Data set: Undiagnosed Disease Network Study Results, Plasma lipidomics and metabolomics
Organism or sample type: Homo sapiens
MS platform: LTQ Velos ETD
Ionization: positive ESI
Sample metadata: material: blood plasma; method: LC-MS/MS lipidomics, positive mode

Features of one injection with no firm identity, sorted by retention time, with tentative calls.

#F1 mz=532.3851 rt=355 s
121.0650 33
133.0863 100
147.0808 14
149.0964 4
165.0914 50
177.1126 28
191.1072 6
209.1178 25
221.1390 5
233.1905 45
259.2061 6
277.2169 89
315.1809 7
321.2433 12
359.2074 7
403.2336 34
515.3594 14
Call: Likely CC(C)(C)CC(C)(C)c1ccc(OCCOCCOCCOCCOCCOCCOCCO)cc1 (C28H50O8, [M+NH4]+). (p = 0.74).
Ranked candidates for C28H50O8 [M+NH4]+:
CC(C)(C)CC(C)(C)c1ccc(OCCOCCOCCOCCOCCOCCOCCO)cc1, p=74%
other, p=26%
Peak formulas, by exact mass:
121.0650 C8H9O+
147.0808 C10H11O+
149.0964 C10H13O+
165.0914 C10H13O2+
191.1072 C12H15O2+
209.1178 C12H17O3+
233.1905 C16H25O+ (*CCOc1ccc(C(C)(C)CC(C)(C)C)cc1)
259.2061 C18H27O+
277.2169 C18H29O2+ (*CCOCCOc1ccc(C(C)(C)CC(C)(C)C)cc1)
315.1809 C16H27O6+
359.2074 C18H31O7+
403.2336 C20H35O8+ (*c1ccc(OCCOCCOCCOCCOCCOCCOCCO)cc1)
515.3594 C28H51O8+ (loss of NH3)

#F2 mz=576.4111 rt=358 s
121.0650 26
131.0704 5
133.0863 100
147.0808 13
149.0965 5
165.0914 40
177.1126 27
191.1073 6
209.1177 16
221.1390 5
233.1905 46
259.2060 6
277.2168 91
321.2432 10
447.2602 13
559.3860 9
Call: [M+NH4]+ of C30H54O9; best candidate, uncertain: Anapoe-X-114, CC(C)(C)CC(C)(C)c1ccc(OCCOCCOCCOCCOCCOCCOCCOCCO)cc1. (p = 0.61).
Ranked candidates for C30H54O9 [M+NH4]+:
Anapoe-X-114, CC(C)(C)CC(C)(C)c1ccc(OCCOCCOCCOCCOCCOCCOCCOCCO)cc1, p=61%
other, p=39%
Peak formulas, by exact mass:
121.0650 C8H9O+
131.0704 C6H11O3+
133.0863 C6H13O3+
147.0808 C10H11O+
149.0965 C10H13O+
165.0914 C10H13O2+
177.1126 C8H17O4+
191.1073 C12H15O2+
209.1177 C12H17O3+
221.1390 C10H21O5+
233.1905 C16H25O+
259.2060 C18H27O+
277.2168 C18H29O2+
447.2602 C22H39O9+
559.3860 C30H55O9+ (loss of NH3)

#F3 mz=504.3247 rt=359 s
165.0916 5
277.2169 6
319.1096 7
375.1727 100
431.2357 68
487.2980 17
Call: Ion formula probably C29H47NO4P+. (p = 0.59).
Ranked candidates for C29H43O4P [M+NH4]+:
CC(C)(C)c1cc2c(c(C(C)(C)C)c1)OP(=O)(O)Oc1c(cc(C(C)(C)C)cc1C(C)(C)C)C2, p=47%
other, p=53%
Peak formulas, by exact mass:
319.1096 C17H20O4P+
375.1727 C21H28O4P+
431.2357 C25H36O4P+ (loss of C4H11N)
487.2980 C29H44O4P+ (loss of NH3)

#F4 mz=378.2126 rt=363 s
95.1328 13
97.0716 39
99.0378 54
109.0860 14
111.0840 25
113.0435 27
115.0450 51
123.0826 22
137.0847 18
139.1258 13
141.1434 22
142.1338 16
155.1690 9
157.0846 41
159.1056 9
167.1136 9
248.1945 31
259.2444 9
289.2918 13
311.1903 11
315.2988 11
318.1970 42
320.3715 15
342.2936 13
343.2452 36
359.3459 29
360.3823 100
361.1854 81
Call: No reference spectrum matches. No formula scored well. Precursor loses NH3 to 361.1854. By mass alone: 142.1338 C7H16N3+.

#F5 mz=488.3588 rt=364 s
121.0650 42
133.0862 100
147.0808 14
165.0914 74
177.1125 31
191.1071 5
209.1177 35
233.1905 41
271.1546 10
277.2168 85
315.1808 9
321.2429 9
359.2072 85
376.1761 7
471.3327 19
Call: Likely CC(C)(C)CC(C)(C)c1ccc(OCCOCCOCCOCCOCCOCCO)cc1 (C26H46O7, [M+NH4]+). (p = 0.73).
Ranked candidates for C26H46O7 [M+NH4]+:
CC(C)(C)CC(C)(C)c1ccc(OCCOCCOCCOCCOCCOCCO)cc1, p=73%
other, p=27%
Peak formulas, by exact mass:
121.0650 C8H9O+
147.0808 C10H11O+
165.0914 C10H13O2+
191.1071 C12H15O2+
209.1177 C12H17O3+
233.1905 C16H25O+ (*CCOc1ccc(C(C)(C)CC(C)(C)C)cc1)
271.1546 C14H23O5+
315.1808 C16H27O6+
359.2072 C18H31O7+ (*c1ccc(OCCOCCOCCOCCOCCOCCO)cc1)
471.3327 C26H47O7+ (loss of NH3)

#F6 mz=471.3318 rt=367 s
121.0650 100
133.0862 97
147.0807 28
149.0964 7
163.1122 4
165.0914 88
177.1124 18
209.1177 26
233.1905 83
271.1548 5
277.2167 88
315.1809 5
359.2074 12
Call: [M+H]+ of C26H46O7; best candidate, uncertain: CC(C)(C)CC(C)(C)c1ccc(OCCOCCOCCOCCOCCOCCO)cc1. (p = 0.67).
Ranked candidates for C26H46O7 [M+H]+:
CC(C)(C)CC(C)(C)c1ccc(OCCOCCOCCOCCOCCOCCO)cc1, p=67%
other, p=33%
Peak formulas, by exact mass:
121.0650 C8H9O+
147.0807 C10H11O+
149.0964 C10H13O+
163.1122 C11H15O+
165.0914 C10H13O2+
209.1177 C12H17O3+
233.1905 C16H25O+
271.1548 C14H23O5+
277.2167 C18H29O2+
315.1809 C16H27O6+
359.2074 C18H31O7+

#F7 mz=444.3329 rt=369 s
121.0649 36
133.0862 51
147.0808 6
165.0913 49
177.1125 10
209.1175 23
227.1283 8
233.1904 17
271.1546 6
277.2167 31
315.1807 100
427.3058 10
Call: Likely CC(C)(C)CC(C)(C)c1ccc(OCCOCCOCCOCCOCCO)cc1 (C24H42O6, [M+NH4]+). Likely class: Benzene and substituted derivatives. (p = 0.71).
Ranked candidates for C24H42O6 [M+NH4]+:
CC(C)(C)CC(C)(C)c1ccc(OCCOCCOCCOCCOCCO)cc1, p=71%
CCCCCC(C)(C)c1ccc(OCCOCCOCCOCCOCCO)cc1, p=4%
other, p=25%
Peak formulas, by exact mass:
121.0649 C8H9O+
147.0808 C10H11O+
165.0913 C10H13O2+
209.1175 C12H17O3+
227.1283 C12H19O4+
233.1904 C16H25O+ (*CCOc1ccc(C(C)(C)CC(C)(C)C)cc1)
271.1546 C14H23O5+
315.1807 C16H27O6+ (*c1ccc(OCCOCCOCCOCCOCCO)cc1)
427.3058 C24H43O6+ (loss of NH3)

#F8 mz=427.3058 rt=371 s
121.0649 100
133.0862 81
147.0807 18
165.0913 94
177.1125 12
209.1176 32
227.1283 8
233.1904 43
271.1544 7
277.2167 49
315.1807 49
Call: [M+H]+ of C24H42O6; best candidate, uncertain: CC(C)(C)CC(C)(C)c1ccc(OCCOCCOCCOCCOCCO)cc1. Likely class: Benzene and substituted derivatives. (p = 0.69).
Ranked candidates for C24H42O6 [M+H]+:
CC(C)(C)CC(C)(C)c1ccc(OCCOCCOCCOCCOCCO)cc1, p=69%
CCCCCC(C)(C)c1ccc(OCCOCCOCCOCCOCCO)cc1, p=4%
other, p=27%
Peak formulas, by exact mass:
121.0649 C8H9O+
147.0807 C10H11O+
165.0913 C10H13O2+
209.1176 C12H17O3+
227.1283 C12H19O4+
233.1904 C16H25O+
271.1544 C14H23O5+
277.2167 C18H29O2+
315.1807 C16H27O6+

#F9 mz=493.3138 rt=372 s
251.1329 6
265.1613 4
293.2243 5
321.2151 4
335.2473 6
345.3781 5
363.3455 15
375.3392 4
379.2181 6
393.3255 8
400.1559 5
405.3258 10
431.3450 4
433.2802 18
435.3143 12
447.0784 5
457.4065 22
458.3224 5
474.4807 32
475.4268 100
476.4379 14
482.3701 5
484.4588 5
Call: Composition C26H46NaO7+; not identified further. Another ion of the same compound would help confirm this.

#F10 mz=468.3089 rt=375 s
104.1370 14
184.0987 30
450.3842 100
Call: Ion formula probably C22H47NO7P+. This scan alone may not settle the call. Much of the strong signal is not assigned to this ion.

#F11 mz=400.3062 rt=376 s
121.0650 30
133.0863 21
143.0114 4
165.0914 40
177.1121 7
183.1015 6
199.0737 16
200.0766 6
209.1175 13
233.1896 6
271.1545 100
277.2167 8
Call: Likely Triton X-45(n=4), CC(C)(C)CC(C)(C)c1ccc(OCCOCCOCCOCCO)cc1 (C22H38O5, [M+NH4]+). (p = 0.73).
Ranked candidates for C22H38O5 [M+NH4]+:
Triton X-45(n=4), CC(C)(C)CC(C)(C)c1ccc(OCCOCCOCCOCCO)cc1, p=73%
CCCCCC(C)(C)c1ccc(OCCOCCOCCOCCO)cc1, p=4%
other, p=23%
Peak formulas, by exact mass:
121.0650 C8H9O+
165.0914 C10H13O2+
183.1015 C10H15O3+
209.1175 C12H17O3+
271.1545 C14H23O5+ (*c1ccc(OCCOCCOCCOCCO)cc1)

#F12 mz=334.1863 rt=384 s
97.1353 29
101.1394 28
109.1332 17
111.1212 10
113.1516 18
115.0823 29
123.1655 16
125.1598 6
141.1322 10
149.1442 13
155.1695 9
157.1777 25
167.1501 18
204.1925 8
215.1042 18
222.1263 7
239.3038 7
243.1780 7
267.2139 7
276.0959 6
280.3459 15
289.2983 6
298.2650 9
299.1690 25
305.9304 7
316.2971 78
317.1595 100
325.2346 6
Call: Composition C15H28NO7+; not identified further. This scan alone may not settle the call. Much of the strong signal is not assigned to this ion.

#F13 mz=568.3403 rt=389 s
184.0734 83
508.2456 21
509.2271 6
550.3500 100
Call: Composition C30H51NO7P+; not identified further. This scan alone may not settle the call. Much of the strong signal is not assigned to this ion.

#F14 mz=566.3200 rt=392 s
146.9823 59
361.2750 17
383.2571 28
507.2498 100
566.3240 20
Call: Probably LPC 20:4, C28H50NO7P, as [M+Na]+. (p = 0.89).
Peak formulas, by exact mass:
146.9823 C2H5NaO4P+
361.2750 C23H37O3+
507.2498 C25H41NaO7P+ (loss of C3H9N)
566.3240 C28H50NNaO7P+ (precursor)

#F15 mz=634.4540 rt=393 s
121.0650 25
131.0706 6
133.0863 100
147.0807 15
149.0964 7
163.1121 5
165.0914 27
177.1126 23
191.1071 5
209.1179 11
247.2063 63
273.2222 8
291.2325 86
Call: [M+NH4]+ of C33H60O10; best candidate, uncertain: Nonoxynol-9, CCCCCCCCCc1ccc(OCCOCCOCCOCCOCCOCCOCCOCCOCCO)cc1. Likely class: Phenol ethers. (p = 0.52).
Ranked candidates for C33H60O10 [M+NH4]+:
Nonoxynol-9, CCCCCCCCCc1ccc(OCCOCCOCCOCCOCCOCCOCCOCCOCCO)cc1, p=52%
CCC(C)CCC(CC)c1ccc(OCCOCCOCCOCCOCCOCCOCCOCCOCCO)cc1, p=7%
CCC(C)CC(C)(CC)c1ccc(OCCOCCOCCOCCOCCOCCOCCOCCOCCO)cc1, p=6%
CCCCCCC(C)(C)c1ccc(OCCOCCOCCOCCOCCOCCOCCOCCOCCO)cc1, p=5%
other, p=30%
Peak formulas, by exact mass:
121.0650 C8H9O+
131.0706 C6H11O3+
133.0863 C6H13O3+
147.0807 C10H11O+
149.0964 C10H13O+
163.1121 C11H15O+
165.0914 C10H13O2+
177.1126 C8H17O4+
191.1071 C12H15O2+
209.1179 C12H17O3+
247.2063 C17H27O+
273.2222 C19H29O+
291.2325 C19H31O2+

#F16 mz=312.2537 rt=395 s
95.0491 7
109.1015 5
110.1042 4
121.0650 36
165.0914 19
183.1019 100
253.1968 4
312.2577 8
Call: Likely NP-40, CC(C)(C)CC(C)(C)c1ccc(OCCOCCO)cc1 (C18H30O3, [M+NH4]+). (p = 0.75).
Ranked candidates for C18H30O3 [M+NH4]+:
NP-40, CC(C)(C)CC(C)(C)c1ccc(OCCOCCO)cc1, p=75%
other, p=25%
Peak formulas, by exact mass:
95.0491 C6H7O+
109.1015 C8H13+
121.0650 C8H9O+
165.0914 C10H13O2+
183.1019 C10H15O3+ (*c1ccc(OCCOCCO)cc1)

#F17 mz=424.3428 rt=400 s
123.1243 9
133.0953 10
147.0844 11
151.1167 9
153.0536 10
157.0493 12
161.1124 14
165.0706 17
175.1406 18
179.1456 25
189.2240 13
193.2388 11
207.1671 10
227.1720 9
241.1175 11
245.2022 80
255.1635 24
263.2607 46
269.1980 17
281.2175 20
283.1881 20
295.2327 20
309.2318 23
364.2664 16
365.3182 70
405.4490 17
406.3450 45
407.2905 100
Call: Ion formula probably C25H46NO4+. This scan alone may not settle the call.

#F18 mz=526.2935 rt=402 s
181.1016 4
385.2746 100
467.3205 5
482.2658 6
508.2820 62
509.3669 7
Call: Ion formula probably C30H36N7O2+. This scan alone may not settle the call.

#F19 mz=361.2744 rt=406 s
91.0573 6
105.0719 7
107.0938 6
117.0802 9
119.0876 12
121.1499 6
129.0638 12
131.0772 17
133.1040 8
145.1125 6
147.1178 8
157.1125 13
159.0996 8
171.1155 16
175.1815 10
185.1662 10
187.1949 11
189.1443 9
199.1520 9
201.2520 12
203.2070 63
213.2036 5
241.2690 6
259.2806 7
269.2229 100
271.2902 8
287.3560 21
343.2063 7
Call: Ion formula probably C23H37O3+. Much of the strong signal is not assigned to this ion.
